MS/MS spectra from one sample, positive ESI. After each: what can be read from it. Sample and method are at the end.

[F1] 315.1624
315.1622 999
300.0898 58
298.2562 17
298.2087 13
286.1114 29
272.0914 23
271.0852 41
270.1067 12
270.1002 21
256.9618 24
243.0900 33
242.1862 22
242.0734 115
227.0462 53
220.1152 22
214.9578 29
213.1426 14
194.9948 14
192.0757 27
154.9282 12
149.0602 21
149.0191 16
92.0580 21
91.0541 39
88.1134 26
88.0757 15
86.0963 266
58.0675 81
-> Fragments: 242.0734 C15H13ClN+, 91.0541 C7H7+, 86.0963 C5H12N+. [M+H]+ of C19H23ClN2; best candidate, uncertain: Clomipramine, CN(C)CCCN1c2ccccc2CCc2ccc(Cl)cc21. Class: Benzazepines. Elutes at 9 s.
Ranked candidates for C19H23ClN2 [M+H]+: Clomipramine, CN(C)CCCN1c2ccccc2CCc2ccc(Cl)cc21: 0.58 | CN(C)CCCN1C2=CC(Cl)=CCC2=CCc2ccccc21: 0.04 | CN(C)CCCN1c2ccccc2CCc2cc(Cl)ccc21: 0.03 | none of these: 0.35

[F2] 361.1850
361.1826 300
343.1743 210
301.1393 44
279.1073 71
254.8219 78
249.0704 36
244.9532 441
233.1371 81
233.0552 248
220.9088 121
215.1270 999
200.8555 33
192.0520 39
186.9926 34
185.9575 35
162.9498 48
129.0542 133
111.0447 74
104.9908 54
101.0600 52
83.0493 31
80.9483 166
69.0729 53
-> Losses from the precursor: H2O to 343.1743, C6H10O4 to 215.1270. Best ion formula, uncertain: C17H29O8+. Elutes at 22 s.
Ranked candidates for C17H28O8 [M+H]+: CC(C)(COC(=O)CCCCC(=O)O)COC(=O)CCCCC(=O)O: 0.26 | 6-[5-(5-carboxypentanoyloxy)pentoxy]-6-oxohexanoic acid, O=C(O)CCCCC(=O)OCCCCCOC(=O)CCCCC(=O)O: 0.09 | 6-[2-(5-carboxypentanoyloxy)pentoxy]-6-oxohexanoic acid, CCCC(COC(=O)CCCCC(=O)O)OC(=O)CCCCC(=O)O: 0.06 | 6-[3-(5-carboxypentanoyloxy)pentoxy]-6-oxohexanoic acid, CCC(CCOC(=O)CCCCC(=O)O)OC(=O)CCCCC(=O)O: 0.05 | none of these: 0.54

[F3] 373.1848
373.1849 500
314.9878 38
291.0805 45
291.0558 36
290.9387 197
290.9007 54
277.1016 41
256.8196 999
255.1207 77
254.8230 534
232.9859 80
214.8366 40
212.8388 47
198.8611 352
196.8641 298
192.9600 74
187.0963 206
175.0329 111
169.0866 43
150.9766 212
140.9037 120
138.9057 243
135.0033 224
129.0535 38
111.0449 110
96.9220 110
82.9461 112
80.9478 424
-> Composition C18H29O8+; not identified further. A better scan would help confirm this. Much of the strong signal is not assigned to this ion. Elutes at 22 s.

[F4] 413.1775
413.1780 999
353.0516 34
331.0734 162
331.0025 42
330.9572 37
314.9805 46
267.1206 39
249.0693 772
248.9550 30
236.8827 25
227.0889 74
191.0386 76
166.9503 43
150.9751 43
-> Best ion formula, uncertain: C18H30NaO9+. Another ion of the same compound would help confirm this. Elutes at 22 s.

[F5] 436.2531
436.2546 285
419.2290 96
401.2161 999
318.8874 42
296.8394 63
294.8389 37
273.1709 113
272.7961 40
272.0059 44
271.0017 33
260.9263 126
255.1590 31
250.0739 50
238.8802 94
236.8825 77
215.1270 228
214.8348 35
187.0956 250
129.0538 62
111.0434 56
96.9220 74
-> Losses from the precursor: H2O + NH3 to 401.2161. Candidate ion formulas, none certain: C20H38NO9+, score 0.62; C24H38NO4S+, score 0.16. Top candidate: [M+NH4]+ of C20H34O9. Elutes at 23 s.

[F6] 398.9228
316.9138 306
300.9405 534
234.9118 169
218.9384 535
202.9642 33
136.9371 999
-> Likely inorganic or metal-containing ion. Elutes at 24 s.

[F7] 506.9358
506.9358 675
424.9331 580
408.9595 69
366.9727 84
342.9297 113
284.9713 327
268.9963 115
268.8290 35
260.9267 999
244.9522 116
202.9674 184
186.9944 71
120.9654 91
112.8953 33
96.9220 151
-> Likely inorganic or metal-containing ion. Elutes at 25 s.

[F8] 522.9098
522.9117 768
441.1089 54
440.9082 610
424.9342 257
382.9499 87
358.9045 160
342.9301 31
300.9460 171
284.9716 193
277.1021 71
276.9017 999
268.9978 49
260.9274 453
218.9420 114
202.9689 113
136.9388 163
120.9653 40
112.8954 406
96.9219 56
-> Likely inorganic or metal-containing ion. Elutes at 25 s.

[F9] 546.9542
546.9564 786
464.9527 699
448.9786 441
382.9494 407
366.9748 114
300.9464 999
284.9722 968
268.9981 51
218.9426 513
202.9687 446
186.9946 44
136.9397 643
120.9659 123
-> Likely inorganic or metal-containing ion. Elutes at 25 s.

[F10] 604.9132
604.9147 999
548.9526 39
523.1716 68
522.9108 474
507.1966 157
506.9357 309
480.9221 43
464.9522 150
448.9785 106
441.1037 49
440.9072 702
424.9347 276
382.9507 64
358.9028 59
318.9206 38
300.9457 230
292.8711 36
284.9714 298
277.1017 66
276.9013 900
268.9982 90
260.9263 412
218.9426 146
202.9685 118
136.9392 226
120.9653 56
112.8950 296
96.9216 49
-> Likely inorganic or metal-containing ion. Elutes at 25 s.

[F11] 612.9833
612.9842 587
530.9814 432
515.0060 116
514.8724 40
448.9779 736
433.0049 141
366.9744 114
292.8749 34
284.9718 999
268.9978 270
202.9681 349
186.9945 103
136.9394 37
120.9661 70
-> Likely inorganic or metal-containing ion. Elutes at 26 s.

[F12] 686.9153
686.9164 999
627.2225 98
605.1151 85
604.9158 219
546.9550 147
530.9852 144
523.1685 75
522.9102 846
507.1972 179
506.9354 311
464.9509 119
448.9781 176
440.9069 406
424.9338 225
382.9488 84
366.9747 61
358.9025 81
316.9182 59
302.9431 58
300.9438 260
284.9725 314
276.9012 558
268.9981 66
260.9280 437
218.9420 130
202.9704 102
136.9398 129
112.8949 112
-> Likely inorganic or metal-containing ion. A better scan would help confirm this. Elutes at 26 s.

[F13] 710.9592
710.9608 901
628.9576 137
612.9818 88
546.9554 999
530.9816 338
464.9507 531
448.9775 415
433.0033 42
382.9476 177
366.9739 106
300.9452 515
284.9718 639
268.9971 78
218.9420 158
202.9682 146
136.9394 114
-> Reads as salt cluster ion (C14H24O18PNa7K+). Elutes at 26 s.

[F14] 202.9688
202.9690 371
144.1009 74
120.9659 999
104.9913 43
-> Reads as salt cluster ion (C2H6O6PNa2+). Elutes at 27 s.

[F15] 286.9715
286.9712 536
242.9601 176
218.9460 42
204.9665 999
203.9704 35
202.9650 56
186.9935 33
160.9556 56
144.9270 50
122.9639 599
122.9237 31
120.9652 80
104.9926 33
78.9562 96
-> Likely inorganic or metal-containing ion. Elutes at 27 s.

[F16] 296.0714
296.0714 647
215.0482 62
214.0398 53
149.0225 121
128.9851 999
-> Likely metal adduct ion. Elutes at 27 s.

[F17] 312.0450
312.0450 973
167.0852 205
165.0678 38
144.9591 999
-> Candidate ion formulas, none certain: C13H15NO4PS+, score 0.58. Top candidate: [M+H]+ of C13H14NO4PS. Elutes at 27 s.

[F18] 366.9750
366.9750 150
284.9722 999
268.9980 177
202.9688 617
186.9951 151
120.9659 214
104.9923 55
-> Likely inorganic or metal-containing ion. Elutes at 28 s.

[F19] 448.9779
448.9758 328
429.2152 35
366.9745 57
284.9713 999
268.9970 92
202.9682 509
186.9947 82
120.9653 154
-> Likely inorganic or metal-containing ion. Elutes at 28 s.

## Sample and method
Preparation in this study: Serum lipid extraction.
Sample: method: LC-QTOF positive mode; run type: pooled QC
Dataset: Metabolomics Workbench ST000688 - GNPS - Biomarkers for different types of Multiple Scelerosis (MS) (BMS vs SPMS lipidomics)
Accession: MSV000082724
